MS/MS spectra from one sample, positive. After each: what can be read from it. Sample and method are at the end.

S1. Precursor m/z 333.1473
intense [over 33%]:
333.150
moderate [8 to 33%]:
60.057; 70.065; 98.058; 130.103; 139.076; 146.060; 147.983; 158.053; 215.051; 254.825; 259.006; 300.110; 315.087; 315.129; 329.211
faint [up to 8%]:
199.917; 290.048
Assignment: Fragments with one fitting formula: 139.076 C8H11O2+, 70.065 C4H8N+. Commonly read as 70.065 (proline immonium), though other structures fit.

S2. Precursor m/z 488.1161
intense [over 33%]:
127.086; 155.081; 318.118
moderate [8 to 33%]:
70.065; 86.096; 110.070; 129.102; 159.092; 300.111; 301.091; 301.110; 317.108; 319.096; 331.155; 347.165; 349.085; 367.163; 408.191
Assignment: Fragments with one fitting formula: 86.096 C5H12N+, 70.065 C4H8N+. Commonly read as 70.065 (proline immonium), though other structures fit.

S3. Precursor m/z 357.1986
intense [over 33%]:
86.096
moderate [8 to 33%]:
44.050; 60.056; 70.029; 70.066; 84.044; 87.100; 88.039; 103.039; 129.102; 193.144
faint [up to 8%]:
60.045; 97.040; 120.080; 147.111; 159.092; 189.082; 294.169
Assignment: Fragments with one fitting formula: 103.039 C4H7O3+, 97.040 C4H5N2O+, 88.039 C3H6NO2+, 86.096 C5H12N+, 84.044 C4H6NO+, 70.066 C4H8N+, 70.029 C3H4NO+, 60.045 C2H6NO+, 44.050 C2H6N+. Commonly read as 86.096 (leucine or isoleucine immonium), though other structures fit.

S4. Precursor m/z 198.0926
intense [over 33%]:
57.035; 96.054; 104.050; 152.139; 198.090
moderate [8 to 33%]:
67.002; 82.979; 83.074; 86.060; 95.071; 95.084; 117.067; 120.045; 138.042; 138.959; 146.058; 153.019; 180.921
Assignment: Mass differences fit C6H6 to 120.045. Fragments with one fitting formula: 104.050 C7H6N+, 86.060 C4H8NO+.

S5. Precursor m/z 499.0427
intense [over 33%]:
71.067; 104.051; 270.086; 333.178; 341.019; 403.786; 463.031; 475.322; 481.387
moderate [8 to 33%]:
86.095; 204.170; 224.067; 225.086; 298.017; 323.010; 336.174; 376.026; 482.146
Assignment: Mass differences fit C6H8O6 to 323.010. Fragments with one fitting formula: 104.051 C7H6N+, 86.095 C5H12N+. Commonly read as 86.095 (leucine or isoleucine immonium), though other structures fit.

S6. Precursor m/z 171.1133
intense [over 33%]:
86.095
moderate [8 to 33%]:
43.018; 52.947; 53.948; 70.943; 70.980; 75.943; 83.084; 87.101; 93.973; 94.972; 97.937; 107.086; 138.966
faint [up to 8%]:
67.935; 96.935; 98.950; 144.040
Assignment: Ion C8H15N2O2+, likely [M+H]+ of C8H14N2O2; structure open. Much of the strong signal is not assigned to this ion.

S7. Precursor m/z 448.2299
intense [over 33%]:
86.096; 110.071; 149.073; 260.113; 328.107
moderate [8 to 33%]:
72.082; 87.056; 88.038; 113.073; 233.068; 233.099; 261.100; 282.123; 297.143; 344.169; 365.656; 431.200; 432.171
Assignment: Fragments with one fitting formula: 88.038 C3H6NO2+, 87.056 C3H7N2O+, 86.096 C5H12N+. Commonly read as 86.096 (leucine or isoleucine immonium), though other structures fit.

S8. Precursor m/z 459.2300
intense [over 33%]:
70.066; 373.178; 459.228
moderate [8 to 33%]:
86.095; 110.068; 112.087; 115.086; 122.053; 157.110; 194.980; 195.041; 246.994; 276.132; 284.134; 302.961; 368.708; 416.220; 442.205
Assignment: Mass differences fit NH3 to 442.205. Fragments with one fitting formula: 115.086 C5H11N2O+, 86.095 C5H12N+, 70.066 C4H8N+. Commonly read as 86.095 (leucine or isoleucine immonium), 70.066 (proline immonium), though other structures fit.

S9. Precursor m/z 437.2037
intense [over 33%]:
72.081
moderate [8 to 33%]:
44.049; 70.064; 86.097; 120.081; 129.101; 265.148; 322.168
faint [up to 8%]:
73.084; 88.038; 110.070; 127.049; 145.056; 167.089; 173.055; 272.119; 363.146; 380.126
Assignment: Fragments with one fitting formula: 173.055 C6H9N2O4+, 120.081 C8H10N+, 88.038 C3H6NO2+, 86.097 C5H12N+, 72.081 C4H10N+, 70.064 C4H8N+, 44.049 C2H6N+. Commonly read as 120.081 (phenylalanine immonium), 86.097 (leucine or isoleucine immonium), though other structures fit.

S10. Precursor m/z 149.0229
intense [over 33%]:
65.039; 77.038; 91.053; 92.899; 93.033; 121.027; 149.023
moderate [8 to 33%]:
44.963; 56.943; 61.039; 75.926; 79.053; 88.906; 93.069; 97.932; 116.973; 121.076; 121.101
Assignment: Ion formula C8H5O3+; adduct and structure open. Much of the strong signal is not assigned to this ion.

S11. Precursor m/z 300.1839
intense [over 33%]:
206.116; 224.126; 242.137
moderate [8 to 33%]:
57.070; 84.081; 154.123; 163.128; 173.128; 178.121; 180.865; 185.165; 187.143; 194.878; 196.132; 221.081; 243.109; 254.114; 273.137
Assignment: Fragments with one fitting formula: 84.081 C5H10N+, 57.070 C4H9+. Commonly read as 84.081 (lysine or pipecolate immonium), though other structures fit.

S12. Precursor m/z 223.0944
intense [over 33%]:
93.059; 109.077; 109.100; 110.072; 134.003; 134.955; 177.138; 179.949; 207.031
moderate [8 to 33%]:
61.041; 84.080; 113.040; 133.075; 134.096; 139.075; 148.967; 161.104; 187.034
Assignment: Mass differences fit C6H10O5 to 61.041. Fragments with one fitting formula: 84.080 C5H10N+. Commonly read as 84.080 (lysine or pipecolate immonium), though other structures fit.

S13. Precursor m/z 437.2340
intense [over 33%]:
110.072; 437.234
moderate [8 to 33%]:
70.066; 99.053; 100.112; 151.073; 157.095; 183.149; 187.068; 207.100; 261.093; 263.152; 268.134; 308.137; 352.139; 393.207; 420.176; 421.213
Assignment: Fragments with one fitting formula: 100.112 C6H14N+, 70.066 C4H8N+. Commonly read as 70.066 (proline immonium), though other structures fit.

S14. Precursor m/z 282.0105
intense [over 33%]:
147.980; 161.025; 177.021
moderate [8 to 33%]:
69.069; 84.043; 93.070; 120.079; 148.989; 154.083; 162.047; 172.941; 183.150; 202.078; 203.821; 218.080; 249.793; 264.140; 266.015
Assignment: Fragments with one fitting formula: 69.069 C5H9+.

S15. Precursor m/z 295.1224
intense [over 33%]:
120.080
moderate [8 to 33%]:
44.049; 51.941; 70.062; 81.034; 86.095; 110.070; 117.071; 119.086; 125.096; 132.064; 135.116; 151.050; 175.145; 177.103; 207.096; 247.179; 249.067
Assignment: Fragments with one fitting formula: 132.064 C5H10NO3+, 120.080 C8H10N+, 119.086 C9H11+, 86.095 C5H12N+, 44.049 C2H6N+. Commonly read as 120.080 (phenylalanine immonium), though other structures fit. Tentative formulas, best first: C13H19N4O2S+, score 0.09.

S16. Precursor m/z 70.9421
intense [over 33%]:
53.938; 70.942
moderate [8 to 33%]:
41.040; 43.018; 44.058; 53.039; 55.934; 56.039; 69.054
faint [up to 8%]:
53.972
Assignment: Reads as inorganic or metal-containing ion.

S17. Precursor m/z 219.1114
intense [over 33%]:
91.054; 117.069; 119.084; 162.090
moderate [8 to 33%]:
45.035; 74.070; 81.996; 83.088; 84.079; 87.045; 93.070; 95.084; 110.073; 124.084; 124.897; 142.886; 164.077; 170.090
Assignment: Fragments with one fitting formula: 93.070 C7H9+, 91.054 C7H7+. Commonly read as 91.054 (benzyl or tropylium), though other structures fit.

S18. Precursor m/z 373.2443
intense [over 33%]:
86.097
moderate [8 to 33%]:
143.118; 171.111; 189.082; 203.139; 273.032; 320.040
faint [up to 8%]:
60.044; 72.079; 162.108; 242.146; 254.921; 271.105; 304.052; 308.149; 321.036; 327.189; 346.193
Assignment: Best ion formula, uncertain: C17H33N4O5+.
Peak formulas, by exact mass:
- 60.044 C2H6NO+
- 86.097 C5H12N+
- 143.118 C7H15N2O+
- 203.139 C9H19N2O3+
- 327.189 C16H27N2O5+
Ranked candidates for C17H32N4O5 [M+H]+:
- CCC(C)C(NC(=O)CN)C(=O)NC(CC(C)C)C(=O)NC(C)C(=O)O, p=14%
- CCC(C)C(NC(=O)C(C)NC(=O)C(N)C(C)C)C(=O)NC(C)C(=O)O, p=9%
- CCC(C)C(NC(=O)C(NC(=O)C(C)N)C(C)C)C(=O)NC(C)C(=O)O, p=4%
- something else, p=73%

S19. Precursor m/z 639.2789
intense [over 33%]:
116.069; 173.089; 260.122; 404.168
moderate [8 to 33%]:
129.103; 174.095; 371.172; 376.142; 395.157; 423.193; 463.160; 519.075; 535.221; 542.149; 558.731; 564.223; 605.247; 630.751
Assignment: Fragments with one fitting formula: 129.103 C6H13N2O+.

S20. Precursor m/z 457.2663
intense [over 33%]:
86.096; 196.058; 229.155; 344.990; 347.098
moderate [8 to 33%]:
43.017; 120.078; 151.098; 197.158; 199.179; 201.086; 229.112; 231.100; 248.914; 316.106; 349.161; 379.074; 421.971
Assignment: Best ion formula, uncertain: C21H37N4O7+.
Peak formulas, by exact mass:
- 43.017 C2H3O+
- 86.096 C5H12N+
- 151.098 C7H11N4+
- 201.086 C8H13N2O4+
- 229.155 C11H21N2O3+

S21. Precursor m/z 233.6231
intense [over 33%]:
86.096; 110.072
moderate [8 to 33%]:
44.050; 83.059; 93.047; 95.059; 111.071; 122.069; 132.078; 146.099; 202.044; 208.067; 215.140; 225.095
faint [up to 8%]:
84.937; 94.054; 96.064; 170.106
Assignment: No annotation.

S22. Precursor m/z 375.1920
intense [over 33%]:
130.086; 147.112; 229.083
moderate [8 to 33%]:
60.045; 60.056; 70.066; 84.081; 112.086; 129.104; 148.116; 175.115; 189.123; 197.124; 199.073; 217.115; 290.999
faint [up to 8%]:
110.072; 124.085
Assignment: Best ion formula, uncertain: C20H27N2O5+.
Peak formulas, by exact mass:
- 60.045 C2H6NO+
- 84.081 C5H10N+
- 130.086 C6H12NO2+
- 147.112 C6H15N2O2+
- 189.123 C8H17N2O3+
- 229.083 C9H13N2O5+

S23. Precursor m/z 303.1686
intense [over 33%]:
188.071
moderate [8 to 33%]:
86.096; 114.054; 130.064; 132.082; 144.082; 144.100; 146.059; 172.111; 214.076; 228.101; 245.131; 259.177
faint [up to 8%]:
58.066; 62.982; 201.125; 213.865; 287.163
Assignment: Fragments with one fitting formula: 114.054 C5H8NO2+, 86.096 C5H12N+.

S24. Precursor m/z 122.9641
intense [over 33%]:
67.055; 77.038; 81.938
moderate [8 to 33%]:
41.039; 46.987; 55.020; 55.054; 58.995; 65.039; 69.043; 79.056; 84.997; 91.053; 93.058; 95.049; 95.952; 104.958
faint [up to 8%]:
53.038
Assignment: No annotation.

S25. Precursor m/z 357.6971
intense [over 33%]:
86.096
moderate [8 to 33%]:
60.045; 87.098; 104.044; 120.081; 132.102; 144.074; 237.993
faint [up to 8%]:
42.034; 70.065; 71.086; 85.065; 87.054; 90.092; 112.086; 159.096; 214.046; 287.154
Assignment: Fragments with one fitting formula: 120.081 C8H10N+, 90.092 C4H12NO+, 86.096 C5H12N+, 85.065 C5H9O+, 71.086 C5H11+, 70.065 C4H8N+, 60.045 C2H6NO+, 42.034 C2H4N+. Commonly read as 86.096 (leucine or isoleucine immonium), though other structures fit.

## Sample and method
Organism or sample type: Homo sapiens
MS platform: 6545 Q-TOF LC/MS
Data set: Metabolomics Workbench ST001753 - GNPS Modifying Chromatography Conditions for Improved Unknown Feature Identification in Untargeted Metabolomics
